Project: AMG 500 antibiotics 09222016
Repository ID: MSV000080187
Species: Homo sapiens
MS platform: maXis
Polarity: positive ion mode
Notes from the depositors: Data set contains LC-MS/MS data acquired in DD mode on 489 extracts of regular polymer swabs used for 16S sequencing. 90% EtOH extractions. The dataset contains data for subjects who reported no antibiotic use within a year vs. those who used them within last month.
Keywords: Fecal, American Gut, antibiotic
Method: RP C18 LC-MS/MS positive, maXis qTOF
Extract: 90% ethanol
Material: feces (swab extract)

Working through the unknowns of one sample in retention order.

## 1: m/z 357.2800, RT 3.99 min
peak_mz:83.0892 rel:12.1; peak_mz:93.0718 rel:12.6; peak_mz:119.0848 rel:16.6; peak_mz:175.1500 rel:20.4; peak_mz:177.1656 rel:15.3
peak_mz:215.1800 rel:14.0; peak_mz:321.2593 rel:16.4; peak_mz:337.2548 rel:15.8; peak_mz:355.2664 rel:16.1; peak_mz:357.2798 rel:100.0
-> The ion is C24H37O2+.

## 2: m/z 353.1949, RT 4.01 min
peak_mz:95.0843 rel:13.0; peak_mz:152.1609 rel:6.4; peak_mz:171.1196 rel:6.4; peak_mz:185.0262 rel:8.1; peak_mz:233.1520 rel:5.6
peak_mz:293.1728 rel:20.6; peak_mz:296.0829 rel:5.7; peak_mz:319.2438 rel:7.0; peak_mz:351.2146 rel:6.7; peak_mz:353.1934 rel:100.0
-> Best ion formula, uncertain: C17H30NaO6+. A better scan would help confirm this.

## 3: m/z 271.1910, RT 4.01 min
peak_mz:81.0416 rel:6.2; peak_mz:81.0724 rel:15.7; peak_mz:91.0562 rel:6.4; peak_mz:95.0865 rel:100.0 label:C7H11+; peak_mz:151.1488 rel:33.9 label:C11H19+
peak_mz:161.0394 rel:7.7; peak_mz:162.0551 rel:9.2; peak_mz:167.1401 rel:9.4; peak_mz:209.1981 rel:6.7; peak_mz:271.1943 rel:7.3
-> C15H27O4+; most likely C15H26O4 as [M+H]+. No structure assigned. A better scan would help confirm this.

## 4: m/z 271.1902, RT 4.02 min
peak_mz:81.0690 rel:34.9 label:C6H9+; peak_mz:82.0737 rel:9.9; peak_mz:95.0532 rel:7.7; peak_mz:95.0860 rel:100.0 label:C7H11+; peak_mz:96.0895 rel:10.1
peak_mz:109.1003 rel:22.6 label:C8H13+; peak_mz:151.1492 rel:66.8; peak_mz:169.1121 rel:7.7; peak_mz:189.1656 rel:7.9; peak_mz:211.1317 rel:7.9 label:C12H19O3+ (loss of C3H8O)
-> C15H27O4+; most likely C15H26O4 as [M+H]+. No structure assigned. A better scan would help confirm this.

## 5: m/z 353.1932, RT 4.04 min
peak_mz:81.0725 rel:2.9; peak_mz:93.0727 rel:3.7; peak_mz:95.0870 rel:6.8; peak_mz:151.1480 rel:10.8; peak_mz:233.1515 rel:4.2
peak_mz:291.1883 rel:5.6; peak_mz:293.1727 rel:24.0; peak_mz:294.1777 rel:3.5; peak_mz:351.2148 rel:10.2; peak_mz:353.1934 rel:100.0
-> Best ion formula, uncertain: C17H30NaO6+. A better scan would help confirm this.

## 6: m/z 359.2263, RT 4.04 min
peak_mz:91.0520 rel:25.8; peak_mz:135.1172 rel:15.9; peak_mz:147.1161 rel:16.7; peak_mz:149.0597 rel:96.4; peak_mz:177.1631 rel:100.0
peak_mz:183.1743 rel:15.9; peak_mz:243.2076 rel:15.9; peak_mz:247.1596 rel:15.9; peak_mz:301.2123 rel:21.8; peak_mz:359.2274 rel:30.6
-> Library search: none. No formula scored well. By mass alone: 147.1161 C11H15+, 135.1172 C10H15+.

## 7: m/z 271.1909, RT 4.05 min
peak_mz:81.0703 rel:39.3 label:C6H9+; peak_mz:82.0751 rel:4.1; peak_mz:95.0857 rel:100.0 label:C7H11+; peak_mz:96.0922 rel:5.8; peak_mz:99.0815 rel:5.0
peak_mz:102.0901 rel:3.0; peak_mz:106.0863 rel:3.2; peak_mz:109.1010 rel:24.1 label:C8H13+; peak_mz:110.1017 rel:3.3; peak_mz:151.1474 rel:52.4 label:C11H19+
-> C15H27O4+; most likely C15H26O4 as [M+H]+. No structure assigned.

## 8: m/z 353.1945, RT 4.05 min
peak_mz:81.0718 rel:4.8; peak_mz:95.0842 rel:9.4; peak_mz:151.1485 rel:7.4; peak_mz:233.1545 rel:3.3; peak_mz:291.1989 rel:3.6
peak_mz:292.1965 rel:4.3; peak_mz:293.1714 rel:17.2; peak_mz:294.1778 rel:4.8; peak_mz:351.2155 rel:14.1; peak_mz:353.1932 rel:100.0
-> Best ion formula, uncertain: C17H30NaO6+. A better scan would help confirm this.

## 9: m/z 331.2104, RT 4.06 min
peak_mz:81.0703 rel:39.0 label:C6H9+; peak_mz:95.0859 rel:100.0 label:C7H11+; peak_mz:96.0894 rel:7.2; peak_mz:109.1019 rel:12.5 label:C8H13+; peak_mz:110.1037 rel:5.8
peak_mz:151.1487 rel:54.0 label:C11H19+; peak_mz:196.1403 rel:5.1; peak_mz:211.1662 rel:8.0; peak_mz:247.1276 rel:5.2; peak_mz:271.1900 rel:12.8 label:C15H27O4+ (loss of C2H4O2)
-> Best ion formula, uncertain: C17H31O6+.

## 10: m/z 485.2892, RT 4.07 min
peak_mz:89.0604 rel:12.0 label:C4H9O2+; peak_mz:98.9848 rel:5.0 label:H4O4P+; peak_mz:102.0684 rel:3.1; peak_mz:124.0826 rel:8.5; peak_mz:131.0859 rel:3.7
peak_mz:133.0871 rel:11.6; peak_mz:155.0117 rel:10.3; peak_mz:205.0702 rel:3.3; peak_mz:313.2739 rel:100.0 label:C19H37O3+; peak_mz:314.2763 rel:10.4
-> Probably LPG 16:0, C22H45O9P, as [M+H]+.

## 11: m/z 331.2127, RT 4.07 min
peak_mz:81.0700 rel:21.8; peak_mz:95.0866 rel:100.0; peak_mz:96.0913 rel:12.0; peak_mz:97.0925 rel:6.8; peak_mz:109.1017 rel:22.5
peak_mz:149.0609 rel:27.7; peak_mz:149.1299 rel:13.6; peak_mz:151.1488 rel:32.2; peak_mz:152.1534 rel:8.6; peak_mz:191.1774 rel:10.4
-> Best ion formula, uncertain: C17H31O6+.

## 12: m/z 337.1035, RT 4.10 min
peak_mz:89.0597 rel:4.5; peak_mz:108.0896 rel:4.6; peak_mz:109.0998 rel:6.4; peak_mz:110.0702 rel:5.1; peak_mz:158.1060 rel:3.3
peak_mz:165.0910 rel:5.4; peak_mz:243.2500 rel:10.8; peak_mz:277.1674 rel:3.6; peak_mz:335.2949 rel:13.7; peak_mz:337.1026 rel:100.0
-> Best ion formula, uncertain: C18H18NaO5+. This ion alone may not settle the call.

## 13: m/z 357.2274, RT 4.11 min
peak_mz:81.0687 rel:19.0; peak_mz:93.0700 rel:36.1 label:C7H9+; peak_mz:95.0853 rel:43.8 label:C7H11+; peak_mz:107.0838 rel:25.8; peak_mz:121.1009 rel:47.2 label:C9H13+
peak_mz:135.1152 rel:36.8; peak_mz:149.1310 rel:13.7; peak_mz:177.1637 rel:100.0 label:C13H21+; peak_mz:178.1686 rel:21.0; peak_mz:237.1912 rel:14.2
-> C19H33O6+; most likely C19H32O6 as [M+H]+. No structure assigned. A better scan would help confirm this.
Possible structures for C19H34O7 [M+H-H2O]+ (probability): CC1=C(CCC(C)OC2OC(CO)C(O)C(O)C2O)C(C)(C)CC(O)C1, p=0.17; none of these, p=0.83

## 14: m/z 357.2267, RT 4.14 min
peak_mz:79.0560 rel:18.4; peak_mz:81.0716 rel:25.2; peak_mz:93.0695 rel:12.7 label:C7H9+; peak_mz:95.0866 rel:45.3; peak_mz:107.0861 rel:30.6 label:C8H11+
peak_mz:109.1016 rel:13.0 label:C8H13+; peak_mz:121.1014 rel:32.9 label:C9H13+; peak_mz:135.1174 rel:9.8 label:C10H15+; peak_mz:177.1633 rel:100.0 label:C13H21+; peak_mz:178.1656 rel:14.4
-> C19H33O6+; most likely C19H32O6 as [M+H]+. No structure assigned. A better scan would help confirm this.
Possible structures for C19H34O7 [M+H-H2O]+ (probability): CC1=C(CCC(C)OC2OC(CO)C(O)C(O)C2O)C(C)(C)CC(O)C1, p=0.17; none of these, p=0.83

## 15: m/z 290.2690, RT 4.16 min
peak_mz:88.0767 rel:15.1 label:C4H10NO+; peak_mz:118.0846 rel:3.1; peak_mz:153.1327 rel:4.2; peak_mz:181.0841 rel:2.8; peak_mz:210.2183 rel:2.8
peak_mz:242.2470 rel:36.5 label:C15H32NO+ (loss of CH4O2); peak_mz:243.2513 rel:8.4; peak_mz:272.2601 rel:4.6; peak_mz:288.2491 rel:3.3; peak_mz:290.2679 rel:100.0 label:C16H36NO3+ (precursor)
-> The ion is C16H36NO3+. A better scan would help confirm this.
Possible structures for C16H36NO3 [M]+ (probability): dodecyl-hydroxy-bis(2-hydroxyethyl)azanium, CCCCCCCCCCCC[N+](O)(CCO)CCO, p=0.30; none of these, p=0.70

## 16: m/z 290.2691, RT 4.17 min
peak_mz:88.0766 rel:20.4 label:C4H10NO+; peak_mz:90.0598 rel:2.5; peak_mz:118.0851 rel:9.5; peak_mz:122.0800 rel:4.0 label:C4H12NO3+; peak_mz:242.2493 rel:30.1 label:C15H32NO+ (loss of CH4O2)
peak_mz:243.2486 rel:5.4; peak_mz:246.2447 rel:2.2; peak_mz:272.2592 rel:3.1 label:C16H34NO2+ (loss of H2O); peak_mz:288.1915 rel:3.8; peak_mz:290.2682 rel:100.0 label:C16H36NO3+ (precursor)
-> The ion is C16H36NO3+. A better scan would help confirm this.
Possible structures for C16H36NO3 [M]+ (probability): dodecyl-hydroxy-bis(2-hydroxyethyl)azanium, CCCCCCCCCCCC[N+](O)(CCO)CCO, p=0.30; none of these, p=0.70

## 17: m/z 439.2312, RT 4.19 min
peak_mz:81.0728 rel:5.8; peak_mz:95.0854 rel:7.6 label:C7H11+; peak_mz:119.0855 rel:9.7 label:C9H11+; peak_mz:133.0887 rel:8.5; peak_mz:299.2589 rel:33.9 label:C18H35O3+
peak_mz:319.1890 rel:7.1; peak_mz:377.2238 rel:6.7; peak_mz:379.2116 rel:22.3 label:C21H31O6+ (loss of H5NaO2); peak_mz:437.2498 rel:17.6; peak_mz:439.2314 rel:100.0 label:C21H36NaO8+ (precursor)
-> Best ion formula, uncertain: C21H36NaO8+. A better scan would help confirm this.

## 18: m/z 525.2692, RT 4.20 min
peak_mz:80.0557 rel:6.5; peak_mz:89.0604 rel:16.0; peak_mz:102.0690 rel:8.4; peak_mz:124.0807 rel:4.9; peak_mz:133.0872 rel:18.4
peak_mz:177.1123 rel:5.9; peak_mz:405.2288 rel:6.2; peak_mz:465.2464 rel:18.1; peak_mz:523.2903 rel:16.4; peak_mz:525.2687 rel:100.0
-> Best ion formula, uncertain: C25H42NaO10+. This ion alone may not settle the call.

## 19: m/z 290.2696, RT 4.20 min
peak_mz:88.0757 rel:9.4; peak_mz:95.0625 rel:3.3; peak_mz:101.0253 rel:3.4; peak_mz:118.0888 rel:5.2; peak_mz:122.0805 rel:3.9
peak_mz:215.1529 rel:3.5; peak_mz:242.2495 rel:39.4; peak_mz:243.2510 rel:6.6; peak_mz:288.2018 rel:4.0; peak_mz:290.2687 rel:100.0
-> Best ion formula, uncertain: C16H36NO3+. A better scan would help confirm this.

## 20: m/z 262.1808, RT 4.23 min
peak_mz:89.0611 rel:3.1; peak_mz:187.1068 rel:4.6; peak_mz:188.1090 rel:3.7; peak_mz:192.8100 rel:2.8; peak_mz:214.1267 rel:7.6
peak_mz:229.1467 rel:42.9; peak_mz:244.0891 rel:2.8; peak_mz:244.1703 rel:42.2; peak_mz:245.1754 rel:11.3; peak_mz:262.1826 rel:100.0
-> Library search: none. Tentative formulas, best first: C16H24NO2+ 0.94. If right, neutral C16H23NO2, [M+H]+. Precursor loses H2O to 244.1703.

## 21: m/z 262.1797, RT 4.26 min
peak_mz:79.0563 rel:4.0; peak_mz:172.0721 rel:6.0; peak_mz:174.0854 rel:4.4; peak_mz:188.1090 rel:5.6; peak_mz:201.1189 rel:7.4
peak_mz:229.1456 rel:48.0 label:C15H19NO+•; peak_mz:230.1507 rel:7.9; peak_mz:244.1700 rel:51.3 label:C16H22NO+ (loss of H2O); peak_mz:245.1750 rel:6.4; peak_mz:262.1796 rel:100.0 label:C16H24NO2+ (precursor)
-> The ion is C16H24NO2+. A better scan would help confirm this.

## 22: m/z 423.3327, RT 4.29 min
peak_mz:85.1006 rel:14.7 label:C6H13+; peak_mz:87.0451 rel:13.5; peak_mz:89.0601 rel:98.5 label:C4H9O2+; peak_mz:107.0700 rel:13.1 label:C4H11O3+; peak_mz:133.0863 rel:100.0 label:C6H13O3+
peak_mz:141.1640 rel:28.6 label:C10H21+; peak_mz:177.1121 rel:47.7 label:C8H17O4+; peak_mz:178.1179 rel:12.4; peak_mz:195.1255 rel:18.1; peak_mz:283.1736 rel:64.7 label:C12H27O7+
-> Tentatively CCCCCCCCCCOCCOCCOCCOCCOCCOCCO or a related isomer (C22H46O7, [M+H]+).
Possible structures for C22H46O7 [M+H]+ (probability): CCCCCCCCCCOCCOCCOCCOCCOCCOCCO, p=0.60; CCCCCC(CCC)COCCOCCOCCOCCOCCOCCO, p=0.05; none of these, p=0.35

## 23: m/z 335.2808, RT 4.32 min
peak_mz:85.1017 rel:19.1 label:C6H13+; peak_mz:89.0605 rel:100.0; peak_mz:107.0696 rel:8.5 label:C4H11O3+; peak_mz:115.0578 rel:4.4; peak_mz:133.0864 rel:54.9
peak_mz:134.0878 rel:6.1; peak_mz:151.0976 rel:4.3; peak_mz:177.1116 rel:5.9; peak_mz:195.1228 rel:97.5 label:C8H19O5+; peak_mz:196.1300 rel:5.2
-> Tentatively 2-[2-[2-(2-decoxyethoxy)ethoxy]ethoxy]ethanol, CCCCCCCCCCOCCOCCOCCOCCO or a related isomer (C18H38O5, [M+H]+).
Possible structures for C18H38O5 [M+H]+ (probability): 2-[2-[2-(2-decoxyethoxy)ethoxy]ethoxy]ethanol, CCCCCCCCCCOCCOCCOCCOCCO, p=0.55; 2-[2-[2-[2-(3-methylnonoxy)ethoxy]ethoxy]ethoxy]ethanol, CCCCCCC(C)CCOCCOCCOCCOCCO, p=0.06; 2-[2-[2-[2-(2-methylnonoxy)ethoxy]ethoxy]ethoxy]ethanol, CCCCCCCC(C)COCCOCCOCCOCCO, p=0.03; none of these, p=0.36

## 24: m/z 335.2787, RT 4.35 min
peak_mz:85.1030 rel:13.4; peak_mz:89.0607 rel:100.0; peak_mz:99.1173 rel:5.9 label:C7H15+; peak_mz:107.0720 rel:16.3; peak_mz:133.0857 rel:57.1
peak_mz:151.0972 rel:9.3 label:C6H15O4+; peak_mz:177.1108 rel:17.3; peak_mz:195.1219 rel:71.5 label:C8H19O5+; peak_mz:333.1687 rel:6.2; peak_mz:333.2027 rel:10.3
-> The ion is C18H39O5+.

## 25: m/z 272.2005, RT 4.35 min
peak_mz:130.0653 rel:4.8 label:C9H8N+; peak_mz:158.0596 rel:5.8 label:C10H8NO+; peak_mz:159.0674 rel:41.7 label:C10H9NO+•; peak_mz:160.0699 rel:3.7; peak_mz:172.0758 rel:28.6 label:C11H10NO+
peak_mz:184.0738 rel:4.5; peak_mz:185.0807 rel:4.5; peak_mz:186.0928 rel:5.7; peak_mz:270.1848 rel:5.1; peak_mz:272.2002 rel:100.0 label:C18H26NO+ (precursor)
-> [M+H]+ of C18H25NO; best candidate, uncertain: 2-Nonylquinolin-4(1h)-One, CCCCCCCCCc1cc(=O)c2ccccc2[nH]1.
Possible structures for C18H25NO [M+H]+ (probability): 2-Nonylquinolin-4(1h)-One, CCCCCCCCCc1cc(=O)c2ccccc2[nH]1, p=0.63; 3-methyl-2-octyl-1H-quinolin-4-one, CCCCCCCCc1[nH]c2ccccc2c(=O)c1C, p=0.04; none of these, p=0.33

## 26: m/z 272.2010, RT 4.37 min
peak_mz:85.0663 rel:1.9; peak_mz:95.0843 rel:5.0; peak_mz:96.0640 rel:2.0; peak_mz:144.0378 rel:2.0; peak_mz:151.1521 rel:3.4
peak_mz:159.0682 rel:41.1 label:C10H9NO+•; peak_mz:160.0728 rel:3.8; peak_mz:172.0756 rel:14.6 label:C11H10NO+; peak_mz:173.0774 rel:3.5; peak_mz:272.2016 rel:100.0 label:C18H26NO+ (precursor)
-> Tentatively 2-Nonylquinolin-4(1h)-One, CCCCCCCCCc1cc(=O)c2ccccc2[nH]1 or a related isomer (C18H25NO, [M+H]+). A better scan would help confirm this.
Possible structures for C18H25NO [M+H]+ (probability): 2-Nonylquinolin-4(1h)-One, CCCCCCCCCc1cc(=O)c2ccccc2[nH]1, p=0.31; none of these, p=0.69

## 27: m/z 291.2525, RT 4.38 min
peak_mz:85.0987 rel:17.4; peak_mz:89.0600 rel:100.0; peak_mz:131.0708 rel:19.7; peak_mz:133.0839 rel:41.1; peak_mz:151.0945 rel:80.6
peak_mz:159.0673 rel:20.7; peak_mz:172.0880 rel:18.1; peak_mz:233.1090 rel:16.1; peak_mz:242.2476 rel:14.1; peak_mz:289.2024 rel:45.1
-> C16H35O4+; most likely C16H34O4 as [M+H]+. No structure assigned. Much of the strong signal is not assigned to this ion.

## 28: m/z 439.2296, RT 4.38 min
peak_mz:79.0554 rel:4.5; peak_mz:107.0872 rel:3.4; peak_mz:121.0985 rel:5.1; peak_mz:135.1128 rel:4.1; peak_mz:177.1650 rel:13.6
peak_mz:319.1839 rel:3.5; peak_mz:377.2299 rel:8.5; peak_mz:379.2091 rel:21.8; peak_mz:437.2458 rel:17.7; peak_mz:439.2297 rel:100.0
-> Best ion formula, uncertain: C21H36NaO8+. A better scan would help confirm this.

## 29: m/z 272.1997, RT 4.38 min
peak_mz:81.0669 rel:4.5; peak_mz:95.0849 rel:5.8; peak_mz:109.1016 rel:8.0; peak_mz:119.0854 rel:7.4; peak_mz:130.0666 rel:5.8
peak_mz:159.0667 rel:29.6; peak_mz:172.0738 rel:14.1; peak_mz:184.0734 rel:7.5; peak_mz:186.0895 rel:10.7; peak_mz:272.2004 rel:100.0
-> Tentatively 2-Nonylquinolin-4(1h)-One, CCCCCCCCCc1cc(=O)c2ccccc2[nH]1 or a related isomer (C18H25NO, [M+H]+).

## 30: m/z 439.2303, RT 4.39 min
peak_mz:95.0857 rel:8.3 label:C7H11+; peak_mz:121.1005 rel:11.9 label:C9H13+; peak_mz:149.0983 rel:5.2; peak_mz:165.0965 rel:5.6; peak_mz:177.1618 rel:23.6
peak_mz:319.1855 rel:7.3; peak_mz:377.2310 rel:12.7 label:C20H34NaO5+ (loss of CH2O3); peak_mz:379.2116 rel:21.1 label:C21H31O6+ (loss of H5NaO2); peak_mz:437.2488 rel:39.8; peak_mz:439.2306 rel:100.0 label:C21H36NaO8+ (precursor)
-> C21H36NaO8+; most likely C21H36O8 as [M+Na]+. No structure assigned. A better scan would help confirm this.
